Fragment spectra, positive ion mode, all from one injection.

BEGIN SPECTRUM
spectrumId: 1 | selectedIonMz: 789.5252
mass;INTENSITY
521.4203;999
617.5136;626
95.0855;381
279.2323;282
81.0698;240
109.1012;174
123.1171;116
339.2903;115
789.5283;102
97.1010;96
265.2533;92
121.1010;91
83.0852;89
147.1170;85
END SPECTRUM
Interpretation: Best ion formula, uncertain: C42H78O11P+. RT 1049 s.
Assigned peaks: m/z 81.0698 C6H9+; m/z 83.0852 C6H11+; m/z 95.0855 C7H11+; m/z 97.1010 C7H13+; m/z 109.1012 C8H13+; m/z 121.1010 C9H13+; m/z 123.1171 C9H15+; m/z 147.1170 C11H15+; m/z 265.2533 C18H33O+; m/z 279.2323 C18H31O2+; m/z 339.2903 C21H39O3+; m/z 521.4203 C32H57O5+; m/z 617.5136 C39H69O5+; m/z 789.5283 C42H78O11P+ (precursor)

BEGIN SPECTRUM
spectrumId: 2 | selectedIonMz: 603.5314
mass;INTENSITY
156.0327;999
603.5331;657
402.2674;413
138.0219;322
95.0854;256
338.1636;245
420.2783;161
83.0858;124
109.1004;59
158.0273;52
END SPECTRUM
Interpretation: Small ions: 95.0854 C7H11+, 83.0858 C6H11+. RT 1014 s.

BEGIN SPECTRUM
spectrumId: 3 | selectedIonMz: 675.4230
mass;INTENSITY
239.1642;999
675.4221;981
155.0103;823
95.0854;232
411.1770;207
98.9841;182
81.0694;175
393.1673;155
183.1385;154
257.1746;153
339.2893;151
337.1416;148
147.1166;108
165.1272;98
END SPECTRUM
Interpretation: Small ions: 147.1166 C11H15+, 95.0854 C7H11+. Tentative formulas, best first: C35H64O10P+ (score 0.17, explains 100%). RT 1036 s.

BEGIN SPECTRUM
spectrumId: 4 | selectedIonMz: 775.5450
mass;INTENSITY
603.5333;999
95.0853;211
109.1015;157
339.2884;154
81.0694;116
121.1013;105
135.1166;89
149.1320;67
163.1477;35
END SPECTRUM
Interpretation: Best ion formula, uncertain: C42H80O10P+. RT 1012 s.
Assigned peaks: m/z 81.0694 C6H9+; m/z 95.0853 C7H11+; m/z 109.1015 C8H13+; m/z 121.1013 C9H13+; m/z 135.1166 C10H15+; m/z 149.1320 C11H17+; m/z 339.2884 C21H39O3+; m/z 603.5333 C39H71O4+

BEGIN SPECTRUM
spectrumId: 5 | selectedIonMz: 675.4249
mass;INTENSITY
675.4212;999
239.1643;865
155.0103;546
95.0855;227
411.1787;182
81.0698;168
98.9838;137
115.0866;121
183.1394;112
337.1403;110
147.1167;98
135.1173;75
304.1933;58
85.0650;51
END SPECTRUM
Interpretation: Small ions: 147.1167 C11H15+, 135.1173 C10H15+, 115.0866 C5H11N2O+, 95.0855 C7H11+, 81.0698 C6H9+. RT 1033 s.

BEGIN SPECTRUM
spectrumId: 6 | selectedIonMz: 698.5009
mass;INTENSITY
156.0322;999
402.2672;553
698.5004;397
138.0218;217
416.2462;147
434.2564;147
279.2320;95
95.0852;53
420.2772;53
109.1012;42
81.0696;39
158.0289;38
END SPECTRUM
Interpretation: Small ions: 95.0852 C7H11+. Tentative formulas, best first: C39H72NO7S+ (score 0.09, explains 100%). RT 1026 s.

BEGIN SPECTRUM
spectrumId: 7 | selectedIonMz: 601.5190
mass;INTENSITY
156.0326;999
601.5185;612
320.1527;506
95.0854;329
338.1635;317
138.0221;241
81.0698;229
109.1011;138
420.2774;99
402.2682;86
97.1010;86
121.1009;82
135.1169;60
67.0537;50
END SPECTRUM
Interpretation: Composition C39H69O4+; not identified further. This scan alone may not settle the call. Some main peaks are unassigned, so the spectrum may be mixed. RT 1030 s.

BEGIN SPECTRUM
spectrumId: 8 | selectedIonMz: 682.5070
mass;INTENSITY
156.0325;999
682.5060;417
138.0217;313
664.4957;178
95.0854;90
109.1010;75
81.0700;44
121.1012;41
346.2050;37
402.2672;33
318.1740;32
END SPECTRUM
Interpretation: Mass differences fit H2O to 664.4957. Small ions: 109.1010 C8H13+, 95.0854 C7H11+. Tentative formulas, best first: C39H72NO6S+ (score 0.21, explains 100%). RT 1015 s.

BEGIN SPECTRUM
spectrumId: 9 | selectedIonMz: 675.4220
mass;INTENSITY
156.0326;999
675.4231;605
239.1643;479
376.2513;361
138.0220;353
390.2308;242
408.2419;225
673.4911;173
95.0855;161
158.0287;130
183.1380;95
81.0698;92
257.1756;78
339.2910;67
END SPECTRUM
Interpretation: Small ions: 95.0855 C7H11+, 81.0698 C6H9+. RT 1054 s.

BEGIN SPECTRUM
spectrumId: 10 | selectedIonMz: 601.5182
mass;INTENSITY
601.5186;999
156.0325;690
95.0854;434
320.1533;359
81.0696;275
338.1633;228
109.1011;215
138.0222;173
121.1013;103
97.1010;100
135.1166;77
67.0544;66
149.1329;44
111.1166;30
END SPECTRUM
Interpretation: Small ions: 149.1329 C11H17+, 135.1166 C10H15+, 121.1013 C9H13+, 109.1011 C8H13+, 97.1010 C7H13+, 95.0854 C7H11+, 81.0696 C6H9+, 67.0544 C5H7+. RT 1032 s.

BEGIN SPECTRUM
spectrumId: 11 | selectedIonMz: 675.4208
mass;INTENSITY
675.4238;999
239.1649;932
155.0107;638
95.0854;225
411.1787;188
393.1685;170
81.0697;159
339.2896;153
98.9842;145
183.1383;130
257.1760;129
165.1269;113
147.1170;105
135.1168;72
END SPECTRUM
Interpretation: Small ions: 147.1170 C11H15+, 135.1168 C10H15+, 95.0854 C7H11+, 81.0697 C6H9+. Tentative formulas, best first: C35H64O10P+ (score 0.16, explains 100%). RT 1047 s.

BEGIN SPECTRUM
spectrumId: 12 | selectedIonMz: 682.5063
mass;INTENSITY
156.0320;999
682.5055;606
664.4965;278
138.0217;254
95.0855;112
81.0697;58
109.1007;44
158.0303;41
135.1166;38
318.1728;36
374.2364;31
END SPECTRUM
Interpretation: Mass differences fit H2O to 664.4965. Small ions: 95.0855 C7H11+, 81.0697 C6H9+. RT 1012 s.

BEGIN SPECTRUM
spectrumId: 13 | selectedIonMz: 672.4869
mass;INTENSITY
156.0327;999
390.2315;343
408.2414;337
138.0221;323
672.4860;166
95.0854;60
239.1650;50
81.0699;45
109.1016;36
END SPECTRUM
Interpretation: Small ions: 95.0854 C7H11+. Tentative formulas, best first: C37H70NO7S+ (score 0.42, explains 100%). RT 1054 s.

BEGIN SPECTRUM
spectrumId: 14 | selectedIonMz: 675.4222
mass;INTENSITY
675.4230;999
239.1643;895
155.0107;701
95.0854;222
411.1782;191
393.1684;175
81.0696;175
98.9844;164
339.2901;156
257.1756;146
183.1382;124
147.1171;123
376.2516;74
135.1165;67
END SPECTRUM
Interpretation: Small ions: 147.1171 C11H15+, 135.1165 C10H15+, 95.0854 C7H11+, 81.0696 C6H9+. Tentative formulas, best first: C35H64O10P+ (score 0.22, explains 100%). RT 1050 s.

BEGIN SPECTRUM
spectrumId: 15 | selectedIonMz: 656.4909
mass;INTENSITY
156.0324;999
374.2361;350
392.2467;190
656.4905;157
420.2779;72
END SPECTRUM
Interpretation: Best ion formula, uncertain: C37H70NO6S+. RT 1061 s.
Assigned peaks: m/z 156.0324 C3H10NO4S+; m/z 374.2361 C19H36NO4S+; m/z 392.2467 C19H38NO5S+; m/z 420.2779 C21H42NO5S+; m/z 656.4905 C37H70NO6S+ (precursor)

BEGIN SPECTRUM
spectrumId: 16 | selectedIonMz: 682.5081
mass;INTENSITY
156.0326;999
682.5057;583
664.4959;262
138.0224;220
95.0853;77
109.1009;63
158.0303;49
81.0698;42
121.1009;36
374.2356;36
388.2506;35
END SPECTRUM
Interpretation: Mass differences fit H2O to 664.4959. Small ions: 109.1009 C8H13+, 95.0853 C7H11+. RT 1030 s.

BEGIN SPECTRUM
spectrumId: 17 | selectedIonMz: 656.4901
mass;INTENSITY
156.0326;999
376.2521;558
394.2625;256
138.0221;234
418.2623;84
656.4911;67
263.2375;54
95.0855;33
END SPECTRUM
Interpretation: Best ion formula, uncertain: C37H70NO6S+. RT 1006 s.
Assigned peaks: m/z 138.0221 C3H8NO3S+; m/z 156.0326 C3H10NO4S+; m/z 263.2375 C18H31O+; m/z 376.2521 C19H38NO4S+; m/z 394.2625 C19H40NO5S+; m/z 418.2623 C21H40NO5S+; m/z 656.4911 C37H70NO6S+ (precursor)

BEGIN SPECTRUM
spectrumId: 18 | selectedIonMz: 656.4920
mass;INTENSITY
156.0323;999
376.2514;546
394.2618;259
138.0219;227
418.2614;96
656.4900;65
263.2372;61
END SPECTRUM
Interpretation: Best ion formula, uncertain: C37H70NO6S+. RT 1002 s.
Assigned peaks: m/z 138.0219 C3H8NO3S+; m/z 156.0323 C3H10NO4S+; m/z 263.2372 C18H31O+; m/z 376.2514 C19H38NO4S+; m/z 418.2614 C21H40NO5S+; m/z 656.4900 C37H70NO6S+ (precursor)

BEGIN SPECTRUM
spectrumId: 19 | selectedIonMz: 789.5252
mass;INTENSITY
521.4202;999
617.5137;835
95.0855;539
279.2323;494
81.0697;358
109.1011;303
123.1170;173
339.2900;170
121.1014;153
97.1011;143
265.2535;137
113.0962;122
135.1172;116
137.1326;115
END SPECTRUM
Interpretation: Best ion formula, uncertain: C42H78O11P+. RT 1050 s.
Assigned peaks: m/z 81.0697 C6H9+; m/z 95.0855 C7H11+; m/z 97.1011 C7H13+; m/z 109.1011 C8H13+; m/z 113.0962 C7H13O+; m/z 121.1014 C9H13+; m/z 123.1170 C9H15+; m/z 135.1172 C10H15+; m/z 137.1326 C10H17+; m/z 265.2535 C18H33O+; m/z 279.2323 C18H31O2+; m/z 339.2900 C21H39O3+; m/z 521.4202 C32H57O5+; m/z 617.5137 C39H69O5+

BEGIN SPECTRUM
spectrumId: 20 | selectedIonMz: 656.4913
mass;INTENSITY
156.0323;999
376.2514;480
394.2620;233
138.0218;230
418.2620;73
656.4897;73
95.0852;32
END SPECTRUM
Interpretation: Best ion formula, uncertain: C37H70NO6S+. RT 1015 s.
Assigned peaks: m/z 138.0218 C3H8NO3S+; m/z 156.0323 C3H10NO4S+; m/z 376.2514 C19H38NO4S+; m/z 418.2620 C21H40NO5S+; m/z 656.4897 C37H70NO6S+ (precursor)

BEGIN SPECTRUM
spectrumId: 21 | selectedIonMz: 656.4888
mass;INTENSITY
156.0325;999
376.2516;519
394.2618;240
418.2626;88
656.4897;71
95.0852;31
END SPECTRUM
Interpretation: Best ion formula, uncertain: C37H70NO6S+. RT 1017 s.
Assigned peaks: m/z 156.0325 C3H10NO4S+; m/z 376.2516 C19H38NO4S+; m/z 418.2626 C21H40NO5S+; m/z 656.4897 C37H70NO6S+ (precursor)

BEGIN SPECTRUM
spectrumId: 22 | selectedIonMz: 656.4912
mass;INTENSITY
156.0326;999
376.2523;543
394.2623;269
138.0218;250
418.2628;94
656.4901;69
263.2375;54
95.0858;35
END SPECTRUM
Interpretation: Best ion formula, uncertain: C37H70NO6S+. RT 1014 s.
Assigned peaks: m/z 138.0218 C3H8NO3S+; m/z 156.0326 C3H10NO4S+; m/z 263.2375 C18H31O+; m/z 376.2523 C19H38NO4S+; m/z 394.2623 C19H40NO5S+; m/z 418.2628 C21H40NO5S+; m/z 656.4901 C37H70NO6S+ (precursor)

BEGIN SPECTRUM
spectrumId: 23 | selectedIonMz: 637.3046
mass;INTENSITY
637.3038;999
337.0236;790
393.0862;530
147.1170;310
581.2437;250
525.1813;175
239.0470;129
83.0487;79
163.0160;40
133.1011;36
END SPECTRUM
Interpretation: [M+H]+ of C33H50O8P2; best candidate, uncertain: CC(C)(C)c1ccc(OP2(=O)OCC3(CO2)COP(=O)(Oc2ccc(C(C)(C)C)cc2C(C)(C)C)OC3)c(C(C)(C)C)c1. RT 1003 s.
Candidates for C33H50O8P2 [M+H]+, with the chance of each: 0.63 CC(C)(C)c1ccc(OP2(=O)OCC3(CO2)COP(=O)(Oc2ccc(C(C)(C)C)cc2C(C)(C)C)OC3)c(C(C)(C)C)c1; 0.37 not listed
Assigned peaks: m/z 83.0487 C5H7O+; m/z 133.1011 C10H13+; m/z 147.1170 C11H15+; m/z 163.0160 C5H8O4P+; m/z 239.0470 C11H12O4P+; m/z 393.0862 C15H23O8P2+; m/z 525.1813 C25H35O8P2+; m/z 581.2437 C29H43O8P2+ (C4H8 lost); m/z 637.3038 C33H51O8P2+ (precursor)

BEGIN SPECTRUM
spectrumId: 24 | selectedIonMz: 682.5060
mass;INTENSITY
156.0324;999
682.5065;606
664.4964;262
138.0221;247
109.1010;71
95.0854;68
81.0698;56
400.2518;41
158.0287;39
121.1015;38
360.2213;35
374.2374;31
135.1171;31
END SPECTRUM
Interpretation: Mass differences fit H2O to 664.4964. Small ions: 109.1010 C8H13+, 95.0854 C7H11+, 81.0698 C6H9+. Tentative formulas, best first: C39H72NO6S+ (score 0.12, explains 96%). RT 1029 s.

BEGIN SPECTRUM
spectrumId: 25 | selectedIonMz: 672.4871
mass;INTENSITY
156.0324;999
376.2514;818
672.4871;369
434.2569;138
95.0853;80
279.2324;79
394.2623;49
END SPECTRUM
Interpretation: Small ions: 95.0853 C7H11+. Tentative formulas, best first: C37H70NO7S+ (score 0.43, explains 100%). RT 1016 s.

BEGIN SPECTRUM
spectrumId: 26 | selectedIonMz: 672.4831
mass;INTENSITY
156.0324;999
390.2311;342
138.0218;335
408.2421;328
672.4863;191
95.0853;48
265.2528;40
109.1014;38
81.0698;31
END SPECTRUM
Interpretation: Tentative formulas, best first: C37H70NO7S+ (score 0.20, explains 100%). RT 1055 s.

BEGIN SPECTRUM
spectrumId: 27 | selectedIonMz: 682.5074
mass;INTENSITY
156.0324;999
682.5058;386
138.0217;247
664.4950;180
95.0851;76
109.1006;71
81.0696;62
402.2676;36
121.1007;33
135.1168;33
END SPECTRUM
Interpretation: Mass differences fit H2O to 664.4950. Small ions: 81.0696 C6H9+. Tentative formulas, best first: C39H72NO6S+ (score 0.21, explains 100%). RT 1014 s.

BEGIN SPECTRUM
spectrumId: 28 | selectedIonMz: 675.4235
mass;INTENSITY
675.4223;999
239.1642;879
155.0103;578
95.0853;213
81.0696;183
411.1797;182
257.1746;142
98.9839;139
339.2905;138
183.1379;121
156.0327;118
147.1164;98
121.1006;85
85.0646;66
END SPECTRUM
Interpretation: Small ions: 95.0853 C7H11+, 81.0696 C6H9+. Tentative formulas, best first: C35H64O10P+ (score 0.22, explains 100%); C40H60NaO7+ (score 0.13, explains 94%). RT 1034 s.

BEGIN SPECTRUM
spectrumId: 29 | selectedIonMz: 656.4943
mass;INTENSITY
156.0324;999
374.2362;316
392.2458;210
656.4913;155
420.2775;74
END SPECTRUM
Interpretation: Best ion formula, uncertain: C37H70NO6S+. RT 1060 s.
Assigned peaks: m/z 156.0324 C3H10NO4S+; m/z 374.2362 C19H36NO4S+; m/z 392.2458 C19H38NO5S+; m/z 420.2775 C21H42NO5S+; m/z 656.4913 C37H70NO6S+ (precursor)

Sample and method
Source: Epibacterium
MS platform: impact II
Medium: agar
Strain: Cnat-2-28
Extract: Wet
Study: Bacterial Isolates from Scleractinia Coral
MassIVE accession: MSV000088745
